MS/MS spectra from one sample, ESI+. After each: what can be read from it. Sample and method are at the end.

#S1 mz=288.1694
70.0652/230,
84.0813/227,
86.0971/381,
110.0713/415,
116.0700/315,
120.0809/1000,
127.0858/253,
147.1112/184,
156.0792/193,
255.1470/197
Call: Low-mass fragments fit 120.0809 C8H10N+, 116.0700 C5H10NO2+, 86.0971 C5H12N+, 84.0813 C5H10N+, 70.0652 C4H8N+. Possible markers: 120.0809 (phenylalanine immonium), 86.0971 (leucine or isoleucine immonium), 84.0813 (lysine or pipecolate immonium). No formula scored well. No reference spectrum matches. RT = 2.7 min

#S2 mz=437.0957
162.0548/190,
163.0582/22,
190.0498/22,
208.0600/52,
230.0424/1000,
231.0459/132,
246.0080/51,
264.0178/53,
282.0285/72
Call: Tentative composition C20H18N2NaO8+. RT = 2.4 min.
Annotated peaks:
- 230.0424: C10H9NNaO4+
- 208.0600: C10H10NO4+
- 162.0548: C9H8NO2+

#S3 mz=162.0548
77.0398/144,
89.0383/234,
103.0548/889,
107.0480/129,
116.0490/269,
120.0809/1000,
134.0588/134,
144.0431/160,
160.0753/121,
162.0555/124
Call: Composition C9H8NO2+; not identified further. A better scan would help confirm this. RT = 0.6 min

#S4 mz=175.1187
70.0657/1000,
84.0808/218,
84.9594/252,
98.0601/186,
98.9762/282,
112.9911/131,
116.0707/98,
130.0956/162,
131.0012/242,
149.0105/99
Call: Tentatively Arginine, NC(N)=NCCCC(N)C(=O)O (C6H14N4O2, [M+H]+). Likely class: Carboxylic acids and derivatives. RT = 0.3 min.
Candidates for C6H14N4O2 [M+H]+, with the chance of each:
- 64% Arginine, NC(N)=NCCCC(N)C(=O)O
- 36% other
Annotated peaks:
- 116.0707: C5H10NO2+ (CH5N3 lost)
- 98.0601: C5H8NO+ (CH7N3O lost)
- 84.0808: C5H10N+ (CH5N3O2 lost)
- 70.0657: C4H8N+

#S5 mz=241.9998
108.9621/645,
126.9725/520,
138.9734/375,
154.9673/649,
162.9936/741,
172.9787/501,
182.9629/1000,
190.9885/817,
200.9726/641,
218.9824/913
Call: Likely inorganic or metal-containing ion. RT = 0.2 min

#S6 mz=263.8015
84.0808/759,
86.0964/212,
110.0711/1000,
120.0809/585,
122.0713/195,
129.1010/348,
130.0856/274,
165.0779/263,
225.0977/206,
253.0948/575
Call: No formula scored well. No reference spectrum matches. RT = 2.5 min

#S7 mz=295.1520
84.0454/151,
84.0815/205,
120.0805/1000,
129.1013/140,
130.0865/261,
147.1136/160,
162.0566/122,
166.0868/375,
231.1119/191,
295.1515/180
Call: Tentative composition C11H23N2O7+. This spectrum alone may not be enough to confirm it. RT = 1.6 min.
Annotated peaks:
- 295.1515: C11H23N2O7+ (precursor)
- 166.0868: C9H12NO2+
- 147.1136: C6H15N2O2+
- 130.0865: C6H12NO2+
- 129.1013: C6H13N2O+
- 120.0805: C8H10N+
- 84.0815: C5H10N+
- 84.0454: C4H6NO+

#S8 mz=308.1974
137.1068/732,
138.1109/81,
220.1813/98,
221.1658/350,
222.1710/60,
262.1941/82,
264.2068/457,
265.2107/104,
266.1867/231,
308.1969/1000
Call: C16H26N3O3+; most likely C16H25N3O3 as [M+H]+. No structure assigned. A better scan would help confirm this. RT = 2.1 min.
Annotated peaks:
- 308.1969: C16H26N3O3+ (precursor)
- 266.1867: C14H24N3O2+ (C2H2O lost)
- 264.2068: C15H26N3O+ (CO2 lost)
- 221.1658: C13H21N2O+ (C3H5NO2 lost)
- 220.1813: C13H22N3+ (C3H4O3 lost)
- 137.1068: C8H13N2+

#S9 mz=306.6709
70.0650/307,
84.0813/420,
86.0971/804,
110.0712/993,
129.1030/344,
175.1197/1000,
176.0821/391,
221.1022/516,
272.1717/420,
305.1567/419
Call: Low-mass fragments fit 86.0971 C5H12N+, 84.0813 C5H10N+, 70.0650 C4H8N+. Possible markers: 86.0971 (leucine or isoleucine immonium), 84.0813 (lysine or pipecolate immonium), 70.0650 (proline immonium). No formula scored well. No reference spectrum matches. RT = 2.7 min

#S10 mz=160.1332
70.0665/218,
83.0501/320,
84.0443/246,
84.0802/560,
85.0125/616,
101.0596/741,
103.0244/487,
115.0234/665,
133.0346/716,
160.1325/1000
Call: Tentative composition C8H18NO2+. Much of the strong signal is not assigned to this ion. RT = 0.3 min

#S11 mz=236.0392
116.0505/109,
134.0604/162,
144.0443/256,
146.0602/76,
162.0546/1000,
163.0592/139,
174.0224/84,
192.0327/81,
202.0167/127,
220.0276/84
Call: Low-mass fragments fit 116.0505 C8H6N+. Ranked ion formulas (unconfirmed): C11H10NO3S+ (58% of fragment height). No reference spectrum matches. RT = 2.4 min

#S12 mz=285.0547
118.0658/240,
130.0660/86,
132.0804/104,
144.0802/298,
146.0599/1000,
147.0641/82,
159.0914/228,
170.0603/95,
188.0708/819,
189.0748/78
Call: Likely 3-(1H-indol-3-yl)-2-(sulfoamino)propanoic acid, O=C(O)C(Cc1c[nH]c2ccccc12)NS(=O)(=O)O (C11H12N2O5S, [M+H]+). RT = 0.9 min.
Candidates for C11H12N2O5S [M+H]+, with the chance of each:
- 73% 3-(1H-indol-3-yl)-2-(sulfoamino)propanoic acid, O=C(O)C(Cc1c[nH]c2ccccc12)NS(=O)(=O)O
- 27% other
Annotated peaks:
- 188.0708: C11H10NO2+ (H3NO3S lost)
- 159.0914: C10H11N2+ tryptophan immonium
- 146.0599: C9H8NO+
- 144.0802: C10H10N+
- 132.0804: C9H10N+
- 130.0660: C9H8N+ indolylmethyl (quinolinium)
- 118.0658: C8H8N+

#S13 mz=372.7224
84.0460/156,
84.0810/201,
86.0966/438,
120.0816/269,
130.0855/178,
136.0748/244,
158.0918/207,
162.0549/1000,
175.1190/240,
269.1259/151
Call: Low-mass fragments fit 158.0918 C6H12N3O2+, 120.0816 C8H10N+, 86.0966 C5H12N+, 84.0810 C5H10N+. Possible markers: 120.0816 (phenylalanine immonium), 86.0966 (leucine or isoleucine immonium), 84.0810 (lysine or pipecolate immonium). No formula scored well. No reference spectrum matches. RT = 2.5 min

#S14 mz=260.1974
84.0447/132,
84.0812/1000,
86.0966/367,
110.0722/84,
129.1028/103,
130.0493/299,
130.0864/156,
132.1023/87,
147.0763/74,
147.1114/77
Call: [M+H]+ of C12H25N3O3; probably H-Lys-Leu-OH, CC(C)CC(NC(=O)C(N)CCCCN)C(=O)O or a near isomer. Likely class: Carboxylic acids and derivatives. RT = 0.4 min.
Candidates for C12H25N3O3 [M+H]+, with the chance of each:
- 9% Lysyl-Isoleucine, CCC(C)C(NC(=O)C(N)CCCCN)C(=O)O
- 5% isoleucyl-lysine, CCC(C)C(N)C(=O)NC(CCCCN)C(=O)O
- 5% H-Lys-Leu-OH, CC(C)CC(NC(=O)C(N)CCCCN)C(=O)O
- 3% 6-amino-2-(2-aminohexanoylamino)hexanoic acid, CCCCC(N)C(=O)NC(CCCCN)C(=O)O
- 78% other
Annotated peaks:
- 147.0763: C5H11N2O3+
- 132.1023: C6H14NO2+
- 130.0864: C6H12NO2+
- 130.0493: C5H8NO3+
- 129.1028: C6H13N2O+
- 110.0722: C5H8N3+
- 86.0966: C5H12N+
- 84.0812: C5H10N+
- 84.0447: C4H6NO+

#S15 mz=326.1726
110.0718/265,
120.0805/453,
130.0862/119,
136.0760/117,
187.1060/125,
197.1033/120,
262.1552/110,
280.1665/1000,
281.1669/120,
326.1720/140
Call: Tentative composition C15H24N3O5+. A better scan would help confirm this. RT = 2.6 min.
Annotated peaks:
- 326.1720: C15H24N3O5+ (precursor)
- 280.1665: C14H22N3O3+ (CH2O2 lost)
- 262.1552: C14H20N3O2+ (CH2O2 + H2O lost)
- 136.0760: C8H10NO+
- 130.0862: C6H12NO2+
- 120.0805: C8H10N+
- 110.0718: C5H8N3+

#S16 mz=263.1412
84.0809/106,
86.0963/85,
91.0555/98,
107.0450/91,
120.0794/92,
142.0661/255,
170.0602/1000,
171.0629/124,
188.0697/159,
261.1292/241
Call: Tentative composition C11H23N2O3S+. This spectrum alone may not be enough to confirm it. Much of the strong signal is not assigned to this ion. RT = 2.2 min

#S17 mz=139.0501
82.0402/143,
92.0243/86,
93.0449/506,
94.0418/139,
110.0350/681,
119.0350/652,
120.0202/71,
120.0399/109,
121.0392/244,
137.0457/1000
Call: Likely Urocanic acid, O=C(O)C=Cc1cnc[nH]1 (C6H6N2O2, [M+H]+). RT = 0.4 min

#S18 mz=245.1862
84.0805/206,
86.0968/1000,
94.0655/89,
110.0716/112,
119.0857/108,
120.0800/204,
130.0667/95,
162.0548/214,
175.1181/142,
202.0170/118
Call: C12H25N2O3+; most likely C12H24N2O3 as [M+H]+. No structure assigned. Likely class: Carboxylic acids and derivatives. RT = 2.5 min.
Annotated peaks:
- 120.0800: C8H10N+
- 119.0857: C9H11+
- 94.0655: C6H8N+
- 86.0968: C5H12N+
- 84.0805: C5H10N+

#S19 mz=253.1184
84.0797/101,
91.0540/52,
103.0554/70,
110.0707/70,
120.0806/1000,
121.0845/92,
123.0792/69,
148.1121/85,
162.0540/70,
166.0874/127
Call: [M+H]+ of C12H16N2O4; a weak lead is Ser-phe, NC(CO)C(=O)NC(Cc1ccccc1)C(=O)O or something close to it. Likely class: Carboxylic acids and derivatives. RT = 1.1 min.
Candidates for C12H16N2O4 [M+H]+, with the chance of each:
- 38% Ser-phe, NC(CO)C(=O)NC(Cc1ccccc1)C(=O)O
- 3% H-Phe-Ser-OH, NC(Cc1ccccc1)C(=O)NC(CO)C(=O)O
- 59% other
Annotated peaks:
- 166.0874: C9H12NO2+ (C3H5NO2 lost)
- 162.0540: C9H8NO2+ (C3H9NO2 lost)
- 148.1121: C10H14N+
- 120.0806: C8H10N+
- 103.0554: C8H7+
- 91.0540: C7H7+

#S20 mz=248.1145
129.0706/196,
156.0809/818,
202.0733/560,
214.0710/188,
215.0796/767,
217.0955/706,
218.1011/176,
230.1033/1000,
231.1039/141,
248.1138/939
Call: C11H14N5O2+; most likely C11H13N5O2 as [M+H]+. No structure assigned. RT = 2.1 min.
Candidates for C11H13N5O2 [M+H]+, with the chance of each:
- 14% CC(CO)c1cn2c3nc[nH]c3c(=O)n(C)c2n1 (in silico)
- 86% other
Annotated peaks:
- 248.1138: C11H14N5O2+ (precursor)
- 230.1033: C11H12N5O+ (H2O lost)
- 217.0955: C10H11N5O+•
- 215.0796: C10H9N5O+•
- 202.0733: C9H8N5O+ (C2H6O lost)

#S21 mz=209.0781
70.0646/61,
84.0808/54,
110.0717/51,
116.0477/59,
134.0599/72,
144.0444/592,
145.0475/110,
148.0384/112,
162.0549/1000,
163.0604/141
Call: Low-mass fragments fit 70.0646 C4H8N+. No formula scored well. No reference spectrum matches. RT = 1.1 min

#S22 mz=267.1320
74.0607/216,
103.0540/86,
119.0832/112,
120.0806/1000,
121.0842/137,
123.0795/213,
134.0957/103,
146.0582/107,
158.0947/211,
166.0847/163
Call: Tentative composition C11H20N2NaO4+. This spectrum alone may not be enough to confirm it. RT = 1.4 min.
Annotated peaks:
- 166.0847: C7H13NNaO2+
- 158.0947: C9H13NNa+
- 146.0582: C7H9NNaO+
- 134.0957: C9H12N+
- 123.0795: C8H11O+
- 120.0806: C8H10N+
- 103.0540: C8H7+
- 74.0607: C3H8NO+

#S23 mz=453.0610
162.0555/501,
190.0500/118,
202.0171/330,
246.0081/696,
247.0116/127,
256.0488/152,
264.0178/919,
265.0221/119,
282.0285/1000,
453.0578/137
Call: Ranked ion formulas (unconfirmed): C18H17N2O10S+ (93% of fragment height). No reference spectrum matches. RT = 2.5 min

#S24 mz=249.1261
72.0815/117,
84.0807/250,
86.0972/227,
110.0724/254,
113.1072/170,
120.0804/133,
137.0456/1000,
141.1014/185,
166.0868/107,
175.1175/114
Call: Low-mass fragments fit 113.1072 C6H13N2+, 86.0972 C5H12N+, 84.0807 C5H10N+, 72.0815 C4H10N+. Possible markers: 86.0972 (leucine or isoleucine immonium), 84.0807 (lysine or pipecolate immonium). No formula scored well. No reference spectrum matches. RT = 0.9 min

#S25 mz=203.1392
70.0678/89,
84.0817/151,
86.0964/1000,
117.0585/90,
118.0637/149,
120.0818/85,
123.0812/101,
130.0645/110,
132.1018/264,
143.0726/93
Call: Composition C9H19N2O3+; not identified further. Likely class: Carboxylic acids and derivatives. A better scan would help confirm this. RT = 0.8 min.
Candidates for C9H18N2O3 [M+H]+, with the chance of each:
- 11% Ala-Ile, CCC(C)C(NC(=O)C(C)N)C(=O)O
- 6% Ala-Leu, CC(C)CC(NC(=O)C(C)N)C(=O)O
- 83% other
Annotated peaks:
- 132.1018: C6H14NO2+ (C3H5NO lost)
- 123.0812: C8H11O+ (CH8N2O2 lost)
- 120.0818: C8H10N+ (CH9NO3 lost)
- 86.0964: C5H12N+
- 84.0817: C5H10N+

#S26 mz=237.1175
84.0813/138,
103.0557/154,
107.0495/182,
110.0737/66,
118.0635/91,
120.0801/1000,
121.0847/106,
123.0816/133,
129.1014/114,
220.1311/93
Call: Low-mass fragments fit 84.0813 C5H10N+. No formula scored well. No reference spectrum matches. RT = 1.0 min

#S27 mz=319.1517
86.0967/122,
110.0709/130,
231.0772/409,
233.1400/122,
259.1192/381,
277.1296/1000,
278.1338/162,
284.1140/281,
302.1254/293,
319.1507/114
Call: Tentative composition C14H19N6O3+. RT = 2.7 min.
Annotated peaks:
- 319.1507: C14H19N6O3+ (precursor)
- 302.1254: C14H16N5O3+ (NH3 lost)
- 284.1140: C14H14N5O2+ (H2O + NH3 lost)
- 277.1296: C13H17N4O3+ (CH2N2 lost)
- 259.1192: C13H15N4O2+ (CH4N2O lost)
- 233.1400: C12H17N4O+ (C2H2N2O2 lost)
- 231.0772: C12H11N2O3+ (C2H8N4 lost)
- 110.0709: C5H8N3+
- 86.0967: C5H12N+

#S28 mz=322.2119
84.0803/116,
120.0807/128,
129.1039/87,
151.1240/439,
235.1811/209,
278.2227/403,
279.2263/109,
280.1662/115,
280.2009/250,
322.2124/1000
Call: Tentative composition C17H28N3O3+. A better scan would help confirm this. RT = 2.6 min.
Annotated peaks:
- 322.2124: C17H28N3O3+ (precursor)
- 280.2009: C15H26N3O2+ (C2H2O lost)
- 280.1662: C14H22N3O3+ (C3H6 lost)
- 278.2227: C16H28N3O+ (CO2 lost)
- 235.1811: C14H23N2O+ (C3H5NO2 lost)
- 151.1240: C9H15N2+
- 120.0807: C8H10N+
- 84.0803: C5H10N+

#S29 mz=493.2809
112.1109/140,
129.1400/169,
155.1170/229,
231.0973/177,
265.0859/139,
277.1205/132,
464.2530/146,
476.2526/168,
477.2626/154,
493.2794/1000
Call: [M+H]+ of C28H36N4O4; a weak lead is O=C1C2c3cc(ccc3OC2c2ccc(O)cc2)C2CC(O)=NCCCN1CCCCNCCCN2 or something close to it. A better scan would help confirm this. RT = 2.6 min.
Candidates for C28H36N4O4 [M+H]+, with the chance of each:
- 38% O=C1C2c3cc(ccc3OC2c2ccc(O)cc2)C2CC(O)=NCCCN1CCCCNCCCN2
- 11% O=C1CC2NCCCNCCCCN(CCCN1)C(=O)C1c3c(cccc32)OC1c1ccc(O)cc1
- 5% O=C1CC2NCCCNCCCCN(CCCN1)C(=O)C=Cc1ccc(O)c(c1)Oc1ccc2cc1
- 46% other
Annotated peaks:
- 493.2794: C28H37N4O4+ (precursor)
- 477.2626: C28H35N3O4+•
- 476.2526: C28H34N3O4+ (NH3 lost)
- 464.2530: C27H34N3O4+ (CH3N lost)
- 277.1205: C17H15N3O+•
- 265.0859: C17H13O3+
- 155.1170: C8H15N2O+

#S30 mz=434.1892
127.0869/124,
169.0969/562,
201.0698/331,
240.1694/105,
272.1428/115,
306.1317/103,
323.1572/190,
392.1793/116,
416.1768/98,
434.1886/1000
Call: C17H32N5O4S2+; most likely C17H31N5O4S2 as [M+H]+. No structure assigned. A better scan would help confirm this. RT = 0.5 min.
Annotated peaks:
- 434.1886: C17H32N5O4S2+ (precursor)
- 416.1768: C17H30N5O3S2+ (H2O lost)
- 392.1793: C15H30N5O3S2+ (C2H2O lost)
- 323.1572: C12H27N4O2S2+
- 306.1317: C12H24N3O2S2+
- 272.1428: C12H22N3O2S+
- 240.1694: C12H22N3O2+
- 169.0969: C8H13N2O2+
- 127.0869: C6H11N2O+

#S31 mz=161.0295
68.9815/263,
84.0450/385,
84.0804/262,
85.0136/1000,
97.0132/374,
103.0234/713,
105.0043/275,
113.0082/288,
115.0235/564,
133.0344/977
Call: Mass differences fit CO to 133.0344, CH2O2 to 115.0235, CH2O2 + H2O to 97.0132. No formula scored well. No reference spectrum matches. RT = 0.3 min

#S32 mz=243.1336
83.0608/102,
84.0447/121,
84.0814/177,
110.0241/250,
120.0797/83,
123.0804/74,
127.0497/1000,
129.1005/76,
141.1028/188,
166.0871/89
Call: Tentative composition C11H19N2O4+. RT = 0.8 min.
Annotated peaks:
- 166.0871: C9H12NO2+ (C2H7NO2 lost)
- 141.1028: C7H13N2O+
- 127.0497: C5H7N2O2+
- 123.0804: C8H11O+
- 110.0241: C5H4NO2+
- 84.0814: C5H10N+
- 84.0447: C4H6NO+
- 83.0608: C4H7N2+

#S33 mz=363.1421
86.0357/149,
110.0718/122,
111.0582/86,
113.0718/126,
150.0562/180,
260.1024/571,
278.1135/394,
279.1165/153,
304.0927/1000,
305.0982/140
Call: Low-mass fragments fit 113.0718 C5H9N2O+. No formula scored well. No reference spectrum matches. RT = 1.5 min

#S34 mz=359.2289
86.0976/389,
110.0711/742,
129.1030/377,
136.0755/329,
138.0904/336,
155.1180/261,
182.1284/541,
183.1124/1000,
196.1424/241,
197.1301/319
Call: [M+H]+ of C16H30N4O5; a weak lead is Gln-Val-Leu, CC(C)CC(NC(=O)C(NC(=O)C(N)CCC(N)=O)C(C)C)C(=O)O or something close to it. RT = 2.7 min.
Candidates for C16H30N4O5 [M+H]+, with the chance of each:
- 28% Gln-Val-Leu, CC(C)CC(NC(=O)C(NC(=O)C(N)CCC(N)=O)C(C)C)C(=O)O
- 8% Gln-Val-Ile, CCC(C)C(NC(=O)C(NC(=O)C(N)CCC(N)=O)C(C)C)C(=O)O
- 64% other
Annotated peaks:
- 183.1124: C9H15N2O2+
- 182.1284: C9H16N3O+
- 155.1180: C8H15N2O+
- 138.0904: C6H10N4+•
- 136.0755: C8H10NO+
- 129.1030: C6H13N2O+
- 110.0711: C5H8N3+

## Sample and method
Organism or sample type: Mus musculus
Mass spectrometer: maXis
Preparation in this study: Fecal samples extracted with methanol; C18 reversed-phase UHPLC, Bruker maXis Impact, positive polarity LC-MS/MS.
This injection: method: C18 RP-UHPLC, positive mode, maXis Impact; material: feces; extract: methanol
Data set: SEED Mouse Fecal
